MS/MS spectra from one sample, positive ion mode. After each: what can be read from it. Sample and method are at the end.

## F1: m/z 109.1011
53.0389 ... 142 "C4H5+" | 55.0180 ... 23 | 55.0545 ... 52 "C4H7+" | 65.0387 ... 41 "C5H5+" | 67.0543 ... 1000 "C5H7+" | 67.9349 ... 60 | 68.0495 ... 25 | 68.0576 ... 39 | 79.0542 ... 196 "C6H7+" | 80.0575 ... 41 | 81.0334 ... 503 | 81.0698 ... 530 "C6H9+" | 82.0651 ... 48 | 82.0730 ... 21 | 87.0039 ... 206 | 91.0541 ... 40 | 93.0447 ... 46 | 96.0093 ... 36 | 107.0488 ... 24 | 107.0854 ... 28 | 109.1011 ... 877 "precursor"
Annotation?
Composition C8H13+; not identified further. A better scan would help confirm this. It comes off at 11 s.

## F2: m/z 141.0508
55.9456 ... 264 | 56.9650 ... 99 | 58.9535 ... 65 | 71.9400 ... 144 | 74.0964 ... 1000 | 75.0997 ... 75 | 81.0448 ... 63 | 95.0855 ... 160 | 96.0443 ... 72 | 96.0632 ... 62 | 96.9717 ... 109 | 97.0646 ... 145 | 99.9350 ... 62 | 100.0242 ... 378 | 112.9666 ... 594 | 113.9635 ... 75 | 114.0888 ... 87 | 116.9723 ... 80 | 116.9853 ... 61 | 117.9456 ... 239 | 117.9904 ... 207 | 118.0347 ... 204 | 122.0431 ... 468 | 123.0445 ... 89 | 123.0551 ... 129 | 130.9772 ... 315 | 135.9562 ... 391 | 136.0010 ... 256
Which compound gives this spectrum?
Unknown. It comes off at 15 s.

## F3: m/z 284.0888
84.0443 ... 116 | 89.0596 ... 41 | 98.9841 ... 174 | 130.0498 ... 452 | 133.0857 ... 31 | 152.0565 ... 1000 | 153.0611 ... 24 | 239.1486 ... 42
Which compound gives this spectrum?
Low-mass fragments fit 130.0498 C5H8NO3+, 84.0443 C4H6NO+. It comes off at 23 s.

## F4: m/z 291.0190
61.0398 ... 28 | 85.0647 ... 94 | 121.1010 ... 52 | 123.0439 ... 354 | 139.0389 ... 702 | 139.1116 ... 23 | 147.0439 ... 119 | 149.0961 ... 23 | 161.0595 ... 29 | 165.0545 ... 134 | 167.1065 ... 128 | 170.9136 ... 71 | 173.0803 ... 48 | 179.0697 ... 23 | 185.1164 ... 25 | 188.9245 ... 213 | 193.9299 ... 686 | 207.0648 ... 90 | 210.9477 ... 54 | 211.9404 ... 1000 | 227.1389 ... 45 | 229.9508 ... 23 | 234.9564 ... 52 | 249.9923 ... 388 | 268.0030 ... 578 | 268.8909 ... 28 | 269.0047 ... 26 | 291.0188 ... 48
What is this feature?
Low-mass fragments fit 85.0647 C5H9O+. It comes off at 27 s.

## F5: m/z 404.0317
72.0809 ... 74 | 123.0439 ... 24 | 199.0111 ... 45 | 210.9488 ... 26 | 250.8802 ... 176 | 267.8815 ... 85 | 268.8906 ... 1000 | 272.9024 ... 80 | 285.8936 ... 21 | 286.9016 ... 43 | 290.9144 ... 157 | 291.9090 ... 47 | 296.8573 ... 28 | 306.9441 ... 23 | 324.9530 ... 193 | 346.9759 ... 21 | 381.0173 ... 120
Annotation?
Reads as inorganic or metal-containing ion. It comes off at 30 s.

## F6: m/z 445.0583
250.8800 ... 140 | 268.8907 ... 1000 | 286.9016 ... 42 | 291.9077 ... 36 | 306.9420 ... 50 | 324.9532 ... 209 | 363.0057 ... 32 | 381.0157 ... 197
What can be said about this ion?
Reads as inorganic or metal-containing ion. It comes off at 30 s.

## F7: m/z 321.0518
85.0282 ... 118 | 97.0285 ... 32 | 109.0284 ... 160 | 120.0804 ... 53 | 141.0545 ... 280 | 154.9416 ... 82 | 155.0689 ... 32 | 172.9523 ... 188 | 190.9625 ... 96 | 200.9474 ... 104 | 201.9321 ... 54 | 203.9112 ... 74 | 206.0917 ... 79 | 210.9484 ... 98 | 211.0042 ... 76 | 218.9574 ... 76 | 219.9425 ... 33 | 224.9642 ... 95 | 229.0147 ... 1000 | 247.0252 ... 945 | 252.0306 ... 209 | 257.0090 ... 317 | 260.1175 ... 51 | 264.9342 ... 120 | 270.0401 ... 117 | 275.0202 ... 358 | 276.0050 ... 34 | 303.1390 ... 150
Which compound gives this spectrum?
Low-mass fragments fit 141.0545 C7H9O3+, 120.0804 C8H10N+, 109.0284 C6H5O2+, 85.0282 C4H5O2+. It comes off at 30 s.

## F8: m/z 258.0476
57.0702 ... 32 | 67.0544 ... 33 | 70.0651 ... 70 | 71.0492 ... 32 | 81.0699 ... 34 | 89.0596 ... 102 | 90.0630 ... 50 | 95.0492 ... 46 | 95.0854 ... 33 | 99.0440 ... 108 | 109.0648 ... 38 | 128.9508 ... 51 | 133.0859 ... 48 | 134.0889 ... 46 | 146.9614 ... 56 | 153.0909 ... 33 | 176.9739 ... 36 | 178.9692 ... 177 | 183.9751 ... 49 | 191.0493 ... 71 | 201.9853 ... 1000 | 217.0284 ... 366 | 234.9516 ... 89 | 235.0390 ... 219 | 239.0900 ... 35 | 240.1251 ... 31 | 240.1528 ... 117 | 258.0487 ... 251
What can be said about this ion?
Mass differences fit C4H8 to 201.9853. Low-mass fragments fit 99.0440 C5H7O2+. It comes off at 31 s.

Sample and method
Source given for the study: built environment
Instrument: Q Exactive
Preparation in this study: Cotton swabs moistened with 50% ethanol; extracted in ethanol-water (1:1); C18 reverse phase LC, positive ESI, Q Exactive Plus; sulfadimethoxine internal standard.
Sample metadata: setting: research building; extract: 50% ethanol; method: C18 positive ESI Q Exactive Plus; material: both metal part and wood surrounding (darkish area) surface swab; surface location: WomensRestroom_DoorHandle
Data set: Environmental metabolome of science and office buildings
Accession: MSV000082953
